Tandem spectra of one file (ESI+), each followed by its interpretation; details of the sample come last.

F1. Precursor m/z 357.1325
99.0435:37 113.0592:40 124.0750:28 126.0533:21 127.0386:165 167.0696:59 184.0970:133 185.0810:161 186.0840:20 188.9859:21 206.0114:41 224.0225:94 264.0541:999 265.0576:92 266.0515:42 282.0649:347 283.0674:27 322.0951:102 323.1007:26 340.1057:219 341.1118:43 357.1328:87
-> Composition C12H25N2O8S+; not identified further. Retention 4.1 min.

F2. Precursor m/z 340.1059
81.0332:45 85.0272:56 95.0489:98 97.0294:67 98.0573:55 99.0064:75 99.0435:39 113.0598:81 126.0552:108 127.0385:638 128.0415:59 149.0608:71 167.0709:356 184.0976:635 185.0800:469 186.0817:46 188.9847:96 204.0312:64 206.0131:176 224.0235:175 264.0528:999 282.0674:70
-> Tentatively topiramate, CC1(C)OC2COC3(COS(N)(=O)=O)OC(C)(C)OC3C2O1 or a related isomer (C12H21NO8S, [M+H]+). Another ion of the same compound would help confirm this. Retention 4.1 min.
Peaks: 264.0528 C9H14NO6S+ (loss of C3H8O2); 204.0312 C7H10NO4S+; 185.0800 C9H13O4+; 127.0385 C6H7O3+; 126.0552 C6H8NO2+; 113.0598 C6H9O2+; 95.0489 C6H7O+; 85.0272 C4H5O2+; 81.0332 C5H5O+

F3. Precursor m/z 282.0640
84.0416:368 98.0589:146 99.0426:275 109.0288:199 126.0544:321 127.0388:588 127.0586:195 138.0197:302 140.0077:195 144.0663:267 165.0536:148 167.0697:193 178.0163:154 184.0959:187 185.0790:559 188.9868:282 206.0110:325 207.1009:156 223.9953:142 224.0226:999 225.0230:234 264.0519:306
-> Tentative composition C9H16NO7S+. Retention 4.1 min.

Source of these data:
Organism: Homo sapiens
MS platform: maXis 4G
Preparation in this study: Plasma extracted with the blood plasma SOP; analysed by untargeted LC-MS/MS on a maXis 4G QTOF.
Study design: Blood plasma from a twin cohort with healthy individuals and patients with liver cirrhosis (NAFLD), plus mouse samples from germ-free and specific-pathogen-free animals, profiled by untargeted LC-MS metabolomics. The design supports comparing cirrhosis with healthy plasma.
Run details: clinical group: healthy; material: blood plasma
Dataset: Nobel twin study blood plasma
MassIVE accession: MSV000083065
